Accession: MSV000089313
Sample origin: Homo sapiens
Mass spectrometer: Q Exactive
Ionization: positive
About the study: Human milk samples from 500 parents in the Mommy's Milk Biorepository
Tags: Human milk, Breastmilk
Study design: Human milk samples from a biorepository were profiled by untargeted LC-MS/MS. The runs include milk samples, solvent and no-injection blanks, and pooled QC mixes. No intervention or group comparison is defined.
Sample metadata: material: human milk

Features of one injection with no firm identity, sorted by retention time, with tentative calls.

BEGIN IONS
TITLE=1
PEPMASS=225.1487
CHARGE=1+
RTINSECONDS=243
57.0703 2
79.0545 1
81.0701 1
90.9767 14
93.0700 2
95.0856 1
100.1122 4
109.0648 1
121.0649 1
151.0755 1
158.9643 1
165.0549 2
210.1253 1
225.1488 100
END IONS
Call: Likely formula C13H20O3 ([M+H]+, ion C13H21O3+).

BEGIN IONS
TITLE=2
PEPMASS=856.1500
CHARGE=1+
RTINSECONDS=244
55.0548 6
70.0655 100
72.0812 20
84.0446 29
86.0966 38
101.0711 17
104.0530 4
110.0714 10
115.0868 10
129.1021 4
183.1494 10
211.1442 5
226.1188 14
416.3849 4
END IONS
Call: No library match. No formula scored well. By mass alone: 115.0868 C5H11N2O+, 110.0714 C5H8N3+, 101.0711 C4H9N2O+, 86.0966 C5H12N+, 84.0446 C4H6NO+, 72.0812 C4H10N+, 70.0655 C4H8N+. Possible markers: 86.0966 (leucine or isoleucine immonium), 84.0446 (glutamate or glutamine fragment), 70.0655 (proline immonium).

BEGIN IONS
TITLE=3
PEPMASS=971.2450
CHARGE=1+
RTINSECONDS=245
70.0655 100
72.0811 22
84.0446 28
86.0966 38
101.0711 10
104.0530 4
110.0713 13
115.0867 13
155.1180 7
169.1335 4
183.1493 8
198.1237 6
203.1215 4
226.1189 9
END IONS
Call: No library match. No formula scored well. By mass alone: 155.1180 C8H15N2O+, 115.0867 C5H11N2O+, 110.0713 C5H8N3+, 101.0711 C4H9N2O+, 86.0966 C5H12N+, 84.0446 C4H6NO+, 72.0811 C4H10N+, 70.0655 C4H8N+. Possible markers: 86.0966 (leucine or isoleucine immonium), 84.0446 (glutamate or glutamine fragment), 70.0655 (proline immonium).

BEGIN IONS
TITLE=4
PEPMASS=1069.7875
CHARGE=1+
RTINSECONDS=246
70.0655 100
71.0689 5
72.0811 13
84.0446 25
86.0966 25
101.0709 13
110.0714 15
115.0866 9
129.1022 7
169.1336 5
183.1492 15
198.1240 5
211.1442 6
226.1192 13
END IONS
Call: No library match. No formula scored well. By mass alone: 169.1336 C9H17N2O+, 129.1022 C6H13N2O+, 115.0866 C5H11N2O+, 110.0714 C5H8N3+, 101.0709 C4H9N2O+, 86.0966 C5H12N+, 84.0446 C4H6NO+, 72.0811 C4H10N+, 70.0655 C4H8N+. Possible markers: 110.0714 (histidine immonium), 86.0966 (leucine or isoleucine immonium), 84.0446 (glutamate or glutamine fragment).

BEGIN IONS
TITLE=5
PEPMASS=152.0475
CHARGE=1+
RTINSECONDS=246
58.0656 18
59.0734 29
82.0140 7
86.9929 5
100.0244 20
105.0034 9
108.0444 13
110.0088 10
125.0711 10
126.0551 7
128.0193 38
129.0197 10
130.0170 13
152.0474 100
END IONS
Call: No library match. No formula scored well. By mass alone: 58.0656 C3H8N+.

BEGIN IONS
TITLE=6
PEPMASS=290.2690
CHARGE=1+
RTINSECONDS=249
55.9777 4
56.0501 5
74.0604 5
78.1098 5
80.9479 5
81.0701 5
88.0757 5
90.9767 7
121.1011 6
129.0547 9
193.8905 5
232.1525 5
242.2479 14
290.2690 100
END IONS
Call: Ion formula C16H36NO3+; adduct and structure open. A better scan would help confirm this.

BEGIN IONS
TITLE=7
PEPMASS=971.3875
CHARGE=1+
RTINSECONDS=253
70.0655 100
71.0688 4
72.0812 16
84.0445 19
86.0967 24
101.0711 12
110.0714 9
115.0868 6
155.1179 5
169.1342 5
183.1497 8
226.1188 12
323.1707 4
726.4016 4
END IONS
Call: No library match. No formula scored well. By mass alone: 115.0868 C5H11N2O+, 110.0714 C5H8N3+, 101.0711 C4H9N2O+, 86.0967 C5H12N+, 84.0445 C4H6NO+, 72.0812 C4H10N+, 70.0655 C4H8N+. Possible markers: 86.0967 (leucine or isoleucine immonium), 84.0445 (glutamate or glutamine fragment), 70.0655 (proline immonium).

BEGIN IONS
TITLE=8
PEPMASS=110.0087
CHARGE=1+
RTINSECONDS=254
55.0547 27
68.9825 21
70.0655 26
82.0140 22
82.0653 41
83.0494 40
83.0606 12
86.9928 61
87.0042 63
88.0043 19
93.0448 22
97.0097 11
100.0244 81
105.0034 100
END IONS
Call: Likely magnesium adduct ion: MgC3H4NO2+.

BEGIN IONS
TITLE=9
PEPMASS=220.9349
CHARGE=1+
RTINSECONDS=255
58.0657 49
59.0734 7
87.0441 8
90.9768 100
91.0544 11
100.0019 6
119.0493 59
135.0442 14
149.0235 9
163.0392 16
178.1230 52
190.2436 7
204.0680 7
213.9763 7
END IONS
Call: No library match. No formula scored well.

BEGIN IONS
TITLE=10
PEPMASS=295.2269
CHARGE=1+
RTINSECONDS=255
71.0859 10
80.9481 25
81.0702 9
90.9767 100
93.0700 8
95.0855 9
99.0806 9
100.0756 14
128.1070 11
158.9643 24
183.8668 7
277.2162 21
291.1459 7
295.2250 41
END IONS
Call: Likely formula C18H30O3 ([M+H]+, ion C18H31O3+). Much of the strong signal is not assigned to this ion.

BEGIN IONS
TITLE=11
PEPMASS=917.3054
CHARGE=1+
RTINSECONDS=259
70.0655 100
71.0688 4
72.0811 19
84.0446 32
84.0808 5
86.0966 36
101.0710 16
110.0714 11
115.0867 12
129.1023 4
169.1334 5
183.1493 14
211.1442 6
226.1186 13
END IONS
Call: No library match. No formula scored well. By mass alone: 115.0867 C5H11N2O+, 110.0714 C5H8N3+, 101.0710 C4H9N2O+, 86.0966 C5H12N+, 84.0446 C4H6NO+, 72.0811 C4H10N+, 70.0655 C4H8N+. Possible markers: 86.0966 (leucine or isoleucine immonium), 84.0446 (glutamate or glutamine fragment), 70.0655 (proline immonium).

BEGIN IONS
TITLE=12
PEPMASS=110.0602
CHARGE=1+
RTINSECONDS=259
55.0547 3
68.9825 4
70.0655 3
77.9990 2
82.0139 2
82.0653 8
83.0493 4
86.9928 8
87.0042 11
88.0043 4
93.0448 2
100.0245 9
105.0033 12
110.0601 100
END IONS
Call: Tentative composition C6H8NO+. A better scan would help confirm this.

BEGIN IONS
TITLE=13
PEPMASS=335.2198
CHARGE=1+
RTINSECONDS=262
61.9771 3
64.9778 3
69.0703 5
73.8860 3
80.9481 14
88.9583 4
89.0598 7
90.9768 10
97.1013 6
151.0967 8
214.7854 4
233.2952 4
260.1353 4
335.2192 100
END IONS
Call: Ion formula C18H32NaO4+; adduct and structure open. This ion alone may not settle the call.

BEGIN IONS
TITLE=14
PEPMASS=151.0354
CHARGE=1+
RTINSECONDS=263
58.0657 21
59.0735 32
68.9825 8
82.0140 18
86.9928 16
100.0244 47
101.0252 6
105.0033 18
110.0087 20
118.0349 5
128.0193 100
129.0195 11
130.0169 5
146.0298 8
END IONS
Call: Likely magnesium adduct ion: MgC5H7N2O2+. A better scan would help confirm this.

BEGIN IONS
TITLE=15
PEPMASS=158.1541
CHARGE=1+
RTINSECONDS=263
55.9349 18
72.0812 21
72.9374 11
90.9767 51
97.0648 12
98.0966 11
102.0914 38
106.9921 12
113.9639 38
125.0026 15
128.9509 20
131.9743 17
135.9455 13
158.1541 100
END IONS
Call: Ion formula C9H20NO+; adduct and structure open. Much of the strong signal is not assigned to this ion.

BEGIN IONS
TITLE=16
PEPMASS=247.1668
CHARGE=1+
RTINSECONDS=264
83.0622 3
92.8625 3
101.0668 3
124.0870 100 C6H10N3+
125.0902 6
148.0872 4
153.9893 3
165.1135 4
213.2173 3
END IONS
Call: Tentative composition C12H19N6+.

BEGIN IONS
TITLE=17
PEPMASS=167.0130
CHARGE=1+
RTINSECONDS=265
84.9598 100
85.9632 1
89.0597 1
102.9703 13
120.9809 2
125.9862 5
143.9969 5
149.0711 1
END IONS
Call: Reads as inorganic or metal-containing ion.

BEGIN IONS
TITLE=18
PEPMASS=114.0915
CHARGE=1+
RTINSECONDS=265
55.0548 3 C4H7+ (loss of C2H5NO)
58.0656 2 C3H8N+ (loss of C3H4O)
69.0339 3 C4H5O+ (loss of C2H7N)
69.0452 2
69.0702 2 C5H9+ (loss of CH3NO)
70.0655 9 C4H8N+ (loss of C2H4O)
71.0295 11
72.0811 18 C4H10N+ (loss of C2H2O)
72.9375 5
74.0968 6
79.0545 3 C6H7+ (loss of H2O + NH3)
86.0603 8 C4H8NO+ (loss of C2H4)
96.0808 10 C6H10N+ (loss of H2O)
114.0915 100 precursor
END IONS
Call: Likely formula C6H11NO ([M+H]+, ion C6H12NO+).
Candidates for C6H11NO [M+H]+, with the chance of each: 3-iminohexan-2-one, CCCC(=N)C(C)=O 8% | 2-Acetylpyrrolidine, CC(=O)C1CCCN1 5% | 5-iminohexan-2-one, CC(=N)CCC(C)=O 3% | other 84%

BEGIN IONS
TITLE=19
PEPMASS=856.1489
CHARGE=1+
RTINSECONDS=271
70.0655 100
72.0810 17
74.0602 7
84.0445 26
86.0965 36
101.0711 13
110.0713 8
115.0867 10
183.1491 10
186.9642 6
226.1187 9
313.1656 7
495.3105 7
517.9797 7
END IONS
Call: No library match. No formula scored well. By mass alone: 115.0867 C5H11N2O+, 110.0713 C5H8N3+, 101.0711 C4H9N2O+, 86.0965 C5H12N+, 84.0445 C4H6NO+, 74.0602 C3H8NO+, 72.0810 C4H10N+, 70.0655 C4H8N+. Possible markers: 86.0965 (leucine or isoleucine immonium), 84.0445 (glutamate or glutamine fragment), 70.0655 (proline immonium).

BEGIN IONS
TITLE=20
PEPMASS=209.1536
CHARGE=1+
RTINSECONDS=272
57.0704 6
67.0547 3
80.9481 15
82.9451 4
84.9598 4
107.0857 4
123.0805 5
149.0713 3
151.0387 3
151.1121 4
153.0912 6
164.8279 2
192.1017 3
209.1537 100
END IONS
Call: Tentative composition C13H21O2+.

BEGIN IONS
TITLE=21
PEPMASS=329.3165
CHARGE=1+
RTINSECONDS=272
80.9480 2
98.9842 6
109.1014 1
268.2637 100 C17H34NO+ (loss of C2H7NO)
269.2671 19
277.2163 1
329.3164 12 precursor
END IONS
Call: [M+H]+ of C19H40N2O2; probably N,N-dimethyl-3-(tetradecanoylamino)propan-1-amine oxide, CCCCCCCCCCCCCC(=O)NCCC[N+](C)(C)[O-] or a near isomer.
Candidates for C19H40N2O2 [M+H]+, with the chance of each: N,N-dimethyl-3-(tetradecanoylamino)propan-1-amine oxide, CCCCCCCCCCCCCC(=O)NCCC[N+](C)(C)[O-] 70% | other 30%

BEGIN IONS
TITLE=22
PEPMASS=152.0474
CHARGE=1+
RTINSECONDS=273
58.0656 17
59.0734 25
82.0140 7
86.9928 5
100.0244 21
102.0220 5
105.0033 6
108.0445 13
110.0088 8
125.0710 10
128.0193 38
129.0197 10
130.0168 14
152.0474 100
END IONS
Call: Tentative composition C6H11KNO+. This ion alone may not settle the call.

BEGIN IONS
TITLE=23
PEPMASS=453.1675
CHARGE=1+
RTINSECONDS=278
66.9782 6
67.9528 7
72.0065 6
75.9957 6
89.0598 15
99.0219 10
123.8623 7
133.0860 17
194.0873 7
239.1496 20 C10H23O6+
453.1674 100 precursor
END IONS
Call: Tentative composition C24H30KO6+. This ion alone may not settle the call.

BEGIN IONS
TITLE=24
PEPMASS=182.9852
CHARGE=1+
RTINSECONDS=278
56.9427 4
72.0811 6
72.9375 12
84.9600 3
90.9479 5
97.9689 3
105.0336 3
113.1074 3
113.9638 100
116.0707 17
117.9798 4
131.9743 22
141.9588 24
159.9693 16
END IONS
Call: Reads as inorganic or metal-containing ion.

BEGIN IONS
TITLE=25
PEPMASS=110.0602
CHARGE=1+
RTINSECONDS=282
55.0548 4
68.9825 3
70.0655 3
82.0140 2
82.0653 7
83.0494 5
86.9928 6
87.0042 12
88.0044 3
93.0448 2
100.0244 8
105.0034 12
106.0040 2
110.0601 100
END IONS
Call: Tentative composition C6H8NO+. A better scan would help confirm this.

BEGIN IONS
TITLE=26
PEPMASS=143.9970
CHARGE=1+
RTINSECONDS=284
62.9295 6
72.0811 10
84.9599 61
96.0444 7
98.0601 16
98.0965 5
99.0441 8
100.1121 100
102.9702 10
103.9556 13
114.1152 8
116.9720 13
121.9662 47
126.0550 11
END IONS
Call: Reads as inorganic or metal-containing ion. A better scan would help confirm this.

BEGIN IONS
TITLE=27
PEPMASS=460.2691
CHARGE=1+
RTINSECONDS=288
58.0837 4
67.0312 6
91.8931 7
119.0856 100 C9H11+
120.0889 13
133.0649 12 C9H9O+
135.0803 30 C9H11O+
295.9229 6
302.7009 7
324.0508 7
362.2434 6
456.0905 8
END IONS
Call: Likely formula C26H34O6 ([M+NH4]+, ion C26H38NO6+). A better scan would help confirm this.

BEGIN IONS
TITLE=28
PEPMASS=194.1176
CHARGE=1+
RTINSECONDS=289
58.0657 23 C3H8N+
59.0497 4 C3H7O+
89.0598 18
94.9165 3
121.0392 3
133.0862 6
135.0441 53 C8H7O2+ (loss of C3H9N)
135.1168 7 C10H15+ (loss of CHNO2)
136.0475 6
149.0960 3 C10H13O+ (loss of CH3NO)
149.9614 4
172.9773 5
178.0862 3 C10H12NO2+ (loss of CH4)
194.1176 100 precursor
END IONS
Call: Tentative composition C11H16NO2+.
Candidates for C11H16NO2 [M]+, with the chance of each: (3-carboxyphenyl)methyl-trimethylazanium, C[N+](C)(C)Cc1cccc(C(=O)O)c1 42% | (4-carboxyphenyl)methyl-trimethylazanium, C[N+](C)(C)Cc1ccc(C(=O)O)cc1 5% | other 53%

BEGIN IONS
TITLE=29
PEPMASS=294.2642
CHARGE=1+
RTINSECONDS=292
57.0704 16 C4H9+
71.0858 20 C5H11+
80.9481 16
85.1013 14 C6H13+
89.0598 65
90.9767 100
100.0758 16
128.1070 6
133.0861 22
151.0755 7
151.0965 40 C6H15O4+
158.9641 26
226.9514 7
277.2374 14 C15H33O4+ (loss of NH3)
END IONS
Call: Likely formula C15H32O4 ([M+NH4]+, ion C15H36NO4+).
Candidates for C15H32O4 [M+NH4]+, with the chance of each: 2-[2-(2-nonoxyethoxy)ethoxy]ethanol, CCCCCCCCCOCCOCCOCCO 44% | 2-[2-[2-(7-methyloctoxy)ethoxy]ethoxy]ethanol, CC(C)CCCCCCOCCOCCOCCO 3% | 2-[2-[2-(6-methyloctoxy)ethoxy]ethoxy]ethanol, CCC(C)CCCCCOCCOCCOCCO 3% | 2-[2-[2-(2-methyloctoxy)ethoxy]ethoxy]ethanol, CCCCCCC(C)COCCOCCOCCO 3% | other 47%
